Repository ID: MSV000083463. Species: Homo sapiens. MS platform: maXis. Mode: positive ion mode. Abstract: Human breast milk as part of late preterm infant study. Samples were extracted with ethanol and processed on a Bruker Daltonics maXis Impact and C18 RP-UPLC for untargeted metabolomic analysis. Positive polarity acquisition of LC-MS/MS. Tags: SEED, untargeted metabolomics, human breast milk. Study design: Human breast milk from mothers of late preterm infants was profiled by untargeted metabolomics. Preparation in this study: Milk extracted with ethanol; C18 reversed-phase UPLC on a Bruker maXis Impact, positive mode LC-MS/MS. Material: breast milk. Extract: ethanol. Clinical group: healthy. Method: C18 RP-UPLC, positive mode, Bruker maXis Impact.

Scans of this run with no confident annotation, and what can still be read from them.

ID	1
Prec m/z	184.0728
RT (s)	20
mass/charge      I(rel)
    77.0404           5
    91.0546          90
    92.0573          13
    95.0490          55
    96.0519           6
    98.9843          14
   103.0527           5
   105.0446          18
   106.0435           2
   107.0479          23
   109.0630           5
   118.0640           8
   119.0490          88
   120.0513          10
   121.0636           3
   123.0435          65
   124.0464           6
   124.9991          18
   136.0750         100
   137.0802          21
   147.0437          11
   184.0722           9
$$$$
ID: The ion is C5H15NO4P+. This scan alone may not settle the call. Estimated probability 0.93.

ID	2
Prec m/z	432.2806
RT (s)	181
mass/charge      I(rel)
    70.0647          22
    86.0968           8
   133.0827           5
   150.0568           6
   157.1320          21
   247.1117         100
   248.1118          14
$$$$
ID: The ion is C18H42NO10+. This scan alone may not settle the call. Some main peaks are unassigned, so the spectrum may be mixed.

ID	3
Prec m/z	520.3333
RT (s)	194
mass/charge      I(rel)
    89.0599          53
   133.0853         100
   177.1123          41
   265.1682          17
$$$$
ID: [M+NH4]+ of C22H46O12, probably undecaethylene glycol, OCCOCCOCCOCCOCCOCCOCCOCCOCCOCCOCCO. Likely class: Organooxygen compounds. Estimated probability 0.76.
Ranked candidates for C22H46O12 [M+NH4]+: 0.76 undecaethylene glycol, OCCOCCOCCOCCOCCOCCOCCOCCOCCOCCOCCO; 0.24 none of these

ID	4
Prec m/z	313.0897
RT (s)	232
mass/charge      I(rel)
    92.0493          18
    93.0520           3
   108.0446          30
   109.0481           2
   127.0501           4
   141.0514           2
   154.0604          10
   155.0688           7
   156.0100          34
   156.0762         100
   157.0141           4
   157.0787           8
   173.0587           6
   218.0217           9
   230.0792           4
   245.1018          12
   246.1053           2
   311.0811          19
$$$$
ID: Small ions: 154.0604 C6H8N3O2+, 108.0446 C6H6NO+, 92.0493 C6H6N+.

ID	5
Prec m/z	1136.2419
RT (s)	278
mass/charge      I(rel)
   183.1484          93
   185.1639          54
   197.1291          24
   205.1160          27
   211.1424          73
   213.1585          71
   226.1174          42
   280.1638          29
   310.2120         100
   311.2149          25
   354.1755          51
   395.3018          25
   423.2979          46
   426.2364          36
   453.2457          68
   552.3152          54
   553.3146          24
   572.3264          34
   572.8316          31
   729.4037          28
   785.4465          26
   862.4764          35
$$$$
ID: No confident match or formula.

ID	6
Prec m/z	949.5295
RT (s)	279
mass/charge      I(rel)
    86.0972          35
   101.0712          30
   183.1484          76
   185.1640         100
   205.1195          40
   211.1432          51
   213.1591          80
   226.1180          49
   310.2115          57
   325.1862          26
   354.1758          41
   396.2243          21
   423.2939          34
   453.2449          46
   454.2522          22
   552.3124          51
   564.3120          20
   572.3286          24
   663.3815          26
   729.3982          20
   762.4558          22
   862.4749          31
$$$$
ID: Small ions: 101.0712 C4H9N2O+.

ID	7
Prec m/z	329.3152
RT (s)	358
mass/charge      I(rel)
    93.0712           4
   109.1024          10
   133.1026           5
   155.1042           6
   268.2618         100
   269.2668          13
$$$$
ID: Formula candidates: C19H41N2O2+ (score 0.15, explains 43%).

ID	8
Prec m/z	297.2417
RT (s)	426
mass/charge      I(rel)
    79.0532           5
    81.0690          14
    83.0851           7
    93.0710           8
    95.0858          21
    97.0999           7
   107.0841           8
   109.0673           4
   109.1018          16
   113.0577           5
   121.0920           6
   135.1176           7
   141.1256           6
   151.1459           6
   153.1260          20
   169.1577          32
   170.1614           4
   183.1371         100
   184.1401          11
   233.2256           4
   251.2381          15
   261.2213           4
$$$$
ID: Likely formula C18H32O3 ([M+H]+, ion C18H33O3+). Estimated probability 0.86.

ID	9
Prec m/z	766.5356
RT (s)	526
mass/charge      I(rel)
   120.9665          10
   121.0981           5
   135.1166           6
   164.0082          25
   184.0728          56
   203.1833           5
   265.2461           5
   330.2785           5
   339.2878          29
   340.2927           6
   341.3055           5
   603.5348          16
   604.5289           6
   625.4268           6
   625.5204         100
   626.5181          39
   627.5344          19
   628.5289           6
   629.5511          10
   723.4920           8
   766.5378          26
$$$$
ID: The ion is C43H77NO8P+. Estimated probability 0.96.

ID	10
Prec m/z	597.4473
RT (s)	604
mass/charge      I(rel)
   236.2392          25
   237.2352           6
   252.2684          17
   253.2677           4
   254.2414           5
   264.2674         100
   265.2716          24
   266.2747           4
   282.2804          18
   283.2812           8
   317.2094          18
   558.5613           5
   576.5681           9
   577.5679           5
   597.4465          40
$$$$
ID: Formula candidates: C33H61N2O7+ (score 0.12, explains 36%).
